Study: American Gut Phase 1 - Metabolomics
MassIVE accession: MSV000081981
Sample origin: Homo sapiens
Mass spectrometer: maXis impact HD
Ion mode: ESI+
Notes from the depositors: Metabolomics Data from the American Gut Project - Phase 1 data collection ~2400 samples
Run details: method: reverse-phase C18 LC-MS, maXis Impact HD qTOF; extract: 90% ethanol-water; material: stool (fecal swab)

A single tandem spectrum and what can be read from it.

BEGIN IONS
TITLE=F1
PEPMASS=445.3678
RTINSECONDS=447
427.3548 11 C29H47O2+ (H2O lost)
284.2670 18
283.2637 100 C18H35O2+
165.0909 4 C10H13O2+
149.1019 5
END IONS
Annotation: Best ion formula, uncertain: C29H49O3+.
